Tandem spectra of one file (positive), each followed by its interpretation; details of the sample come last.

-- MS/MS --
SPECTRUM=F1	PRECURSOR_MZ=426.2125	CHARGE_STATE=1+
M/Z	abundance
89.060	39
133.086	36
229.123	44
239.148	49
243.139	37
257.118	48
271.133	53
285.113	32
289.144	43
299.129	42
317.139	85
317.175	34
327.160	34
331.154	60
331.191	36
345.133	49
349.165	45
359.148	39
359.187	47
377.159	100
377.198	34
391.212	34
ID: Ion C21H32NO8+, likely [M+NH4]+ of C21H28O8; structure open. Estimated probability 0.97. Retention time: 562 s.
Peaks: 89.060 C4H9O2+; 133.086 C6H13O3+; 229.123 C15H17O2+; 243.139 C16H19O2+; 289.144 C17H21O4+; 299.129 C18H19O4+; 317.139 C18H21O5+; 317.175 C19H25O4+; 327.160 C20H23O4+ (loss of CH9NO4); 331.154 C19H23O5+ (loss of C2H9NO3); 331.191 C20H27O4+ (loss of CH5NO4); 345.133 C19H21O6+ (loss of C2H11NO2); 349.165 C19H25O6+ (loss of C2H7NO2)

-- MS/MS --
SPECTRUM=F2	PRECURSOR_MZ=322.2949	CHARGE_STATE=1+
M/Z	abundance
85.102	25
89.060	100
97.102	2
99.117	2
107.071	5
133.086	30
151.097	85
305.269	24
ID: Tentatively 2-[2-(2-undecoxyethoxy)ethoxy]ethanol, CCCCCCCCCCCOCCOCCOCCO or a related isomer (C17H36O4, [M+NH4]+). Likely class: Organooxygen compounds. Estimated probability 0.69. Retention time: 633 s.
Chance of each structure for C17H36O4 [M+NH4]+: 2-[2-(2-undecoxyethoxy)ethoxy]ethanol, CCCCCCCCCCCOCCOCCOCCO 0.69; 2-[2-[2-(9-methyldecoxy)ethoxy]ethoxy]ethanol, CC(C)CCCCCCCCOCCOCCOCCO 0.07; not listed 0.24
Peaks: 85.102 C6H13+; 107.071 C4H11O3+; 151.097 C6H15O4+; 305.269 C17H37O4+ (loss of NH3)

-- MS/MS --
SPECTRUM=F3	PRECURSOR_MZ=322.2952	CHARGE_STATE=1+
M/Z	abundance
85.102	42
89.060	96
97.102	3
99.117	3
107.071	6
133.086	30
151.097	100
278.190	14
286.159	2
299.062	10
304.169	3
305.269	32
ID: Tentatively 2-[2-(2-undecoxyethoxy)ethoxy]ethanol, CCCCCCCCCCCOCCOCCOCCO or a related isomer (C17H36O4, [M+NH4]+). Estimated probability 0.69. Retention time: 628 s.
Chance of each structure for C17H36O4 [M+NH4]+: 2-[2-(2-undecoxyethoxy)ethoxy]ethanol, CCCCCCCCCCCOCCOCCOCCO 0.69; 2-[2-[2-(9-methyldecoxy)ethoxy]ethoxy]ethanol, CC(C)CCCCCCCCOCCOCCOCCO 0.07; not listed 0.24
Peaks: 85.102 C6H13+; 107.071 C4H11O3+; 151.097 C6H15O4+; 305.269 C17H37O4+ (loss of NH3)

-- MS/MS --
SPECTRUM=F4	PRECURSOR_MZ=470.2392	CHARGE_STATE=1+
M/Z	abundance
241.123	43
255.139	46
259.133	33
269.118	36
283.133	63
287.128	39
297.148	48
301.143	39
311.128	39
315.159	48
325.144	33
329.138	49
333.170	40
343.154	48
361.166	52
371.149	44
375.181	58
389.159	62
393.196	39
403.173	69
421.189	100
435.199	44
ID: Ion C23H36NO9+, likely [M+NH4]+ of C23H32O9; structure open. Retention time: 553 s.

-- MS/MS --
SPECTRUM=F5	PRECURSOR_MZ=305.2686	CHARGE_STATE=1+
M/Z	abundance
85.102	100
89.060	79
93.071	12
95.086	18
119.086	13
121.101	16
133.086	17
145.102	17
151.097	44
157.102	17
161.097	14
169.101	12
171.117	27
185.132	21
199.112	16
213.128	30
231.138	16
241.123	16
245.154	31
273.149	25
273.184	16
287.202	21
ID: Ion formula probably C17H37O4+. Estimated probability 0.81. Retention time: 617 s.
Chance of each structure for C17H36O4 [M+H]+: 2-[2-(2-undecoxyethoxy)ethoxy]ethanol, CCCCCCCCCCCOCCOCCOCCO 0.20; 2-[2-[2-(3-methyldecoxy)ethoxy]ethoxy]ethanol, CCCCCCCC(C)CCOCCOCCOCCO 0.04; not listed 0.76
Peaks: 85.102 C6H13+; 93.071 C7H9+; 95.086 C7H11+; 119.086 C9H11+; 121.101 C9H13+; 151.097 C6H15O4+

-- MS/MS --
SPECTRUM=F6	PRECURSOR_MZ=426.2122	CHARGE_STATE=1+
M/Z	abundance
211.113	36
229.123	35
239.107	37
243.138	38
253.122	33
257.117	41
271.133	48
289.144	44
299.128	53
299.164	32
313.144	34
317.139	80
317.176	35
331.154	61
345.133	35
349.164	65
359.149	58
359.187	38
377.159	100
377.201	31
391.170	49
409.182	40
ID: Ion C21H32NO8+, likely [M+NH4]+ of C21H28O8; structure open. Retention time: 550 s.

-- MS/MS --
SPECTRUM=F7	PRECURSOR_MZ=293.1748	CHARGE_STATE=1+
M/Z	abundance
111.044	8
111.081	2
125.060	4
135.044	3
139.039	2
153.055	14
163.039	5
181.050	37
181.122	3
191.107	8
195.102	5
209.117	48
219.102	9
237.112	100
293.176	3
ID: Ion C17H25O4+, likely [M+H]+ of C17H24O4; structure open. Estimated probability 0.84. Retention time: 603 s.
Peaks: 111.044 C6H7O2+; 153.055 C8H9O3+; 163.039 C9H7O3+; 181.050 C9H9O4+; 191.107 C12H15O2+; 195.102 C11H15O3+ (loss of C6H10O); 209.117 C12H17O3+ (loss of C5H8O); 219.102 C13H15O3+ (loss of C4H10O); 237.112 C13H17O4+ (loss of C4H8); 293.176 C17H25O4+ precursor

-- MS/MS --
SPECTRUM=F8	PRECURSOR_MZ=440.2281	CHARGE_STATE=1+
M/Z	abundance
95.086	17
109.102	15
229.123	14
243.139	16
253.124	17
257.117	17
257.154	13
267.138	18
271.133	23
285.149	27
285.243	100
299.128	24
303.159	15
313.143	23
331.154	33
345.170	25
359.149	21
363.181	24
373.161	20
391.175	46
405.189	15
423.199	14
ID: Ion C22H34NO8+, likely [M+NH4]+ of C22H30O8; structure open. Retention time: 576 s.

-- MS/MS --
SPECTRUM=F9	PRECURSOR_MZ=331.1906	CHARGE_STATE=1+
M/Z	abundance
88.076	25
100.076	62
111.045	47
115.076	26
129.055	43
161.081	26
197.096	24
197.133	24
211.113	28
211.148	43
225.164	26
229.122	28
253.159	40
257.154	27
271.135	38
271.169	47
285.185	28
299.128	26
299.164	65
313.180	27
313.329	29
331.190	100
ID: The ion is C20H27O4+. Estimated probability 1.00. Retention time: 609 s.
Peaks: 111.045 C6H7O2+; 115.076 C6H11O2+; 129.055 C6H9O3+; 161.081 C7H13O4+; 197.096 C14H13O+; 197.133 C15H17+; 211.113 C15H15O+; 211.148 C16H19+; 229.122 C15H17O2+; 253.159 C18H21O+ (loss of C2H6O3); 257.154 C17H21O2+ (loss of C3H6O2); 285.185 C19H25O2+ (loss of CH2O2); 313.180 C20H25O3+ (loss of H2O); 331.190 C20H27O4+ precursor

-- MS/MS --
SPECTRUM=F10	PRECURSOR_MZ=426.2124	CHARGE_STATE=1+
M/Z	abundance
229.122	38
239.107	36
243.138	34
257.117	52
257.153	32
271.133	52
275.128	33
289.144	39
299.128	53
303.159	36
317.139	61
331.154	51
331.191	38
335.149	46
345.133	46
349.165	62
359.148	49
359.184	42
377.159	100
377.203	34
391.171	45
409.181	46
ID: Ion C21H32NO8+, likely [M+NH4]+ of C21H28O8; structure open. Estimated probability 0.98. Retention time: 544 s.
Peaks: 229.122 C15H17O2+; 243.138 C16H19O2+; 275.128 C16H19O4+; 289.144 C17H21O4+; 299.128 C18H19O4+; 303.159 C18H23O4+; 317.139 C18H21O5+; 331.191 C20H27O4+ (loss of CH5NO4); 335.149 C18H23O6+ (loss of C3H9NO2); 349.165 C19H25O6+ (loss of C2H7NO2)

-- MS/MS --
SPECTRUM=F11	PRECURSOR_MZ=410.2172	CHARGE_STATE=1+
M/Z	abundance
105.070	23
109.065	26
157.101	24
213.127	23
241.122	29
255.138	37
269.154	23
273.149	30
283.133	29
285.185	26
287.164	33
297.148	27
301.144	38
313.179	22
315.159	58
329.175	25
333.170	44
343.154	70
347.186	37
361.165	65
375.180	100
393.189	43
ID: Ion C21H32NO7+, likely [M+NH4]+ of C21H28O7; structure open. Estimated probability 0.95. Retention time: 555 s.
Peaks: 105.070 C8H9+; 109.065 C7H9O+; 157.101 C12H13+; 213.127 C15H17O+; 269.154 C18H21O2+; 273.149 C17H21O3+; 283.133 C18H19O3+; 285.185 C19H25O2+; 287.164 C18H23O3+; 301.144 C18H21O4+; 315.159 C19H23O4+ (loss of C2H9NO3); 329.175 C20H25O4+ (loss of CH7NO3); 333.170 C19H25O5+ (loss of C2H7NO2); 343.154 C20H23O5+ (loss of CH9NO2); 347.186 C20H27O5+ (loss of CH5NO2); 361.165 C20H25O6+ (loss of CH7NO)

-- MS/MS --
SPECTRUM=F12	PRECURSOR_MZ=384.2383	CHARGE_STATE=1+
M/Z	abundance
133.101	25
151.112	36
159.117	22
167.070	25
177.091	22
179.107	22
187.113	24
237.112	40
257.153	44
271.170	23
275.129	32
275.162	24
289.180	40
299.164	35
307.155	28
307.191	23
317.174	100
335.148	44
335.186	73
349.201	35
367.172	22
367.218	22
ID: Ion C20H34NO6+, likely [M+NH4]+ of C20H30O6; structure open. Estimated probability 0.98. Retention time: 584 s.
Peaks: 133.101 C10H13+; 151.112 C10H15O+; 159.117 C12H15+; 167.070 C9H11O3+; 177.091 C11H13O2+; 179.107 C11H15O2+; 187.113 C13H15O+; 271.170 C18H23O2+; 289.180 C18H25O3+ (loss of C2H9NO3); 307.155 C17H23O5+ (loss of C3H11NO); 307.191 C18H27O4+ (loss of C2H7NO2); 335.186 C19H27O5+ (loss of CH7NO); 349.201 C20H29O5+ (loss of H2O + NH3)

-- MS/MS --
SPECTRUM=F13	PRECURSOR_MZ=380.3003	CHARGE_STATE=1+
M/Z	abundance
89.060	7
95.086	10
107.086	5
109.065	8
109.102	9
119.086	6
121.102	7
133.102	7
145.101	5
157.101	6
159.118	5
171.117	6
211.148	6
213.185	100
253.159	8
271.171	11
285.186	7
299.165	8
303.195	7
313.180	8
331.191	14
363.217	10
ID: The ion is C19H42NO6+. A better scan would help confirm this. Some main peaks are unassigned, so the spectrum may be mixed. Retention time: 623 s.

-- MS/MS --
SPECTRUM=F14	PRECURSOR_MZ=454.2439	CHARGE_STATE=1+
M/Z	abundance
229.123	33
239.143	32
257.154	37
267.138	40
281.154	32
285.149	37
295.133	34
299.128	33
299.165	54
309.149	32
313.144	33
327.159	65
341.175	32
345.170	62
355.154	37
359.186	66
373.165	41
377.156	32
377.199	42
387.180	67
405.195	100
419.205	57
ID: Ion C23H36NO8+, likely [M+NH4]+ of C23H32O8; structure open. Estimated probability 0.94. Retention time: 566 s.
Peaks: 229.123 C15H17O2+; 257.154 C17H21O2+; 309.149 C20H21O3+; 327.159 C20H23O4+; 341.175 C21H25O4+; 345.170 C20H25O5+; 355.154 C21H23O5+ (loss of C2H13NO3); 359.186 C21H27O5+ (loss of C2H9NO3); 373.165 C21H25O6+ (loss of C2H11NO2); 387.180 C22H27O6+ (loss of CH9NO2)

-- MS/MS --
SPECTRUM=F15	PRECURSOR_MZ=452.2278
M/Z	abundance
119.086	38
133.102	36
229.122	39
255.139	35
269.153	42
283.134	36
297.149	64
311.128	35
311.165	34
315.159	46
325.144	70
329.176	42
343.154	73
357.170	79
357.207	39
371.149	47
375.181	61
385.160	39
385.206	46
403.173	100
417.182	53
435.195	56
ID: Ion C23H34NO8+, likely [M+NH4]+ of C23H30O8; structure open. Estimated probability 0.98. Retention time: 569 s.
Peaks: 119.086 C9H11+; 133.102 C10H13+; 255.139 C17H19O2+; 311.165 C20H23O3+; 315.159 C19H23O4+; 325.144 C20H21O4+; 329.176 C20H25O4+; 343.154 C20H23O5+; 357.170 C21H25O5+ (loss of C2H9NO3); 357.207 C22H29O4+ (loss of CH5NO4); 371.149 C21H23O6+ (loss of C2H11NO2); 375.181 C21H27O6+ (loss of C2H7NO2)

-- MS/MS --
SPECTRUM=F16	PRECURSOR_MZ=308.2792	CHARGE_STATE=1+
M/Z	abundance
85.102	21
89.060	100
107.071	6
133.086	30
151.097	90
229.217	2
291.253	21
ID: Tentatively 2-[2-(2-decoxyethoxy)ethoxy]ethanol, CCCCCCCCCCOCCOCCOCCO or a related isomer (C16H34O4, [M+NH4]+). Estimated probability 0.56. Retention time: 622 s.
Chance of each structure for C16H34O4 [M+NH4]+: 2-[2-(2-decoxyethoxy)ethoxy]ethanol, CCCCCCCCCCOCCOCCOCCO 0.56; 2-[2-[2-(8-methylnonoxy)ethoxy]ethoxy]ethanol, CC(C)CCCCCCCOCCOCCOCCO 0.11; not listed 0.33
Peaks: 85.102 C6H13+; 107.071 C4H11O3+; 151.097 C6H15O4+; 291.253 C16H35O4+ (loss of NH3)

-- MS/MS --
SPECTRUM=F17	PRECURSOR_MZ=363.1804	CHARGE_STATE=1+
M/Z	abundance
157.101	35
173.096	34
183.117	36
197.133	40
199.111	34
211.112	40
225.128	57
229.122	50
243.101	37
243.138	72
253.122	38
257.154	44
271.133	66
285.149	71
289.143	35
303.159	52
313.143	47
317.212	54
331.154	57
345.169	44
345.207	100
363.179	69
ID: Neutral losses: CH4O to 331.154, C2H4O2 to 303.159, C6H12O6 to 183.117. Small ions: 157.101 C12H13+. Retention time: 549 s.

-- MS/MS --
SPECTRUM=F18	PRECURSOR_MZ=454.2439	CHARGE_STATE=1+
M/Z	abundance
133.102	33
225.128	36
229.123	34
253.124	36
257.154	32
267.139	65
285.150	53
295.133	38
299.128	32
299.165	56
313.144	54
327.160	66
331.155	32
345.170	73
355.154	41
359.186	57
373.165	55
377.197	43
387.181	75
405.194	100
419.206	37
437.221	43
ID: Ion C23H36NO8+, likely [M+NH4]+ of C23H32O8; structure open. Estimated probability 0.96. Retention time: 578 s.
Peaks: 133.102 C10H13+; 225.128 C16H17O+; 229.123 C15H17O2+; 257.154 C17H21O2+; 327.160 C20H23O4+; 345.170 C20H25O5+; 355.154 C21H23O5+ (loss of C2H13NO3); 359.186 C21H27O5+ (loss of C2H9NO3); 373.165 C21H25O6+ (loss of C2H11NO2); 377.197 C21H29O6+ (loss of C2H7NO2); 387.181 C22H27O6+ (loss of CH9NO2)

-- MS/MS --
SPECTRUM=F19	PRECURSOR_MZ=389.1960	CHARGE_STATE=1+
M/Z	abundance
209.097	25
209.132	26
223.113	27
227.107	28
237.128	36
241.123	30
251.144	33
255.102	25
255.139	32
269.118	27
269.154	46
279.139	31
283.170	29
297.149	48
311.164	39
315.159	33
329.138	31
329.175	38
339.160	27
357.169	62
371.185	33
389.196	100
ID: The ion is C22H29O6+. Estimated probability 1.00. Retention time: 569 s.
Peaks: 209.097 C15H13O+; 223.113 C16H15O+; 227.107 C15H15O2+; 237.128 C17H17O+; 241.123 C16H17O2+; 251.144 C18H19O+; 255.102 C16H15O3+; 255.139 C17H19O2+; 269.118 C17H17O3+; 279.139 C19H19O2+; 283.170 C19H23O2+; 297.149 C19H21O3+ (loss of C3H8O3); 329.175 C20H25O4+ (loss of C2H4O2); 339.160 C21H23O4+ (loss of CH6O2); 389.196 C22H29O6+ precursor

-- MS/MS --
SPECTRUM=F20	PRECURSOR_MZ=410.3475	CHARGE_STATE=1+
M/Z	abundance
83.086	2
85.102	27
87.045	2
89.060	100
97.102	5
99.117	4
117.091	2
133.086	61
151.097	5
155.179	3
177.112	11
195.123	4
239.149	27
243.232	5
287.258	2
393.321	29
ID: Tentatively 2-[2-[2-[2-(2-undecoxyethoxy)ethoxy]ethoxy]ethoxy]ethanol, CCCCCCCCCCCOCCOCCOCCOCCOCCO or a related isomer (C21H44O6, [M+NH4]+). Estimated probability 0.66. Retention time: 631 s.
Chance of each structure for C21H44O6 [M+NH4]+: 2-[2-[2-[2-(2-undecoxyethoxy)ethoxy]ethoxy]ethoxy]ethanol, CCCCCCCCCCCOCCOCCOCCOCCOCCO 0.66; CC(C)CCCCCCCCOCCOCCOCCOCCOCCO 0.05; not listed 0.29
Peaks: 85.102 C6H13+; 97.102 C7H13+; 151.097 C6H15O4+; 239.149 C10H23O6+; 393.321 C21H45O6+ (loss of NH3)

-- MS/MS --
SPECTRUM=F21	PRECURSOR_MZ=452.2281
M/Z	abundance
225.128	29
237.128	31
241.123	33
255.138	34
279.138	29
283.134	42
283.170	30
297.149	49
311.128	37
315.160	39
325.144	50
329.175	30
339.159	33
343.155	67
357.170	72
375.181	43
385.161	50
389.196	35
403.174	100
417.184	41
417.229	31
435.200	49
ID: Ion C23H34NO8+, likely [M+NH4]+ of C23H30O8; structure open. Likely class: Prenol lipids. Estimated probability 0.96. Retention time: 554 s.
Peaks: 225.128 C16H17O+; 237.128 C17H17O+; 241.123 C16H17O2+; 283.170 C19H23O2+; 315.160 C19H23O4+; 325.144 C20H21O4+; 329.175 C20H25O4+; 343.155 C20H23O5+; 357.170 C21H25O5+ (loss of C2H9NO3); 375.181 C21H27O6+ (loss of C2H7NO2); 389.196 C22H29O6+ (loss of CH5NO2)

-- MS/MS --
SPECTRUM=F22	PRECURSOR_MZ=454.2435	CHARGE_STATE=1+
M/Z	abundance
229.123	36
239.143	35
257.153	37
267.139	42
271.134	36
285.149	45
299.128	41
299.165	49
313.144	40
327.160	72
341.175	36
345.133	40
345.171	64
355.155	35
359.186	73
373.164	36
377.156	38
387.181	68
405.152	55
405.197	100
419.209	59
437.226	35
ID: Ion C23H36NO8+, likely [M+NH4]+ of C23H32O8; structure open. Estimated probability 0.96. Retention time: 553 s.
Peaks: 229.123 C15H17O2+; 239.143 C17H19O+; 327.160 C20H23O4+; 341.175 C21H25O4+; 345.171 C20H25O5+; 355.155 C21H23O5+ (loss of C2H13NO3); 359.186 C21H27O5+ (loss of C2H9NO3); 387.181 C22H27O6+ (loss of CH9NO2); 419.209 C23H31O7+ (loss of H2O + NH3)

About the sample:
Source given for the study: environmental samples
Acquired on: Q Exactive
Preparation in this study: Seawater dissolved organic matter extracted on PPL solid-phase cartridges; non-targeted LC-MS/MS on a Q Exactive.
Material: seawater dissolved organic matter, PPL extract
Extract: PPL solid-phase extraction
Setting: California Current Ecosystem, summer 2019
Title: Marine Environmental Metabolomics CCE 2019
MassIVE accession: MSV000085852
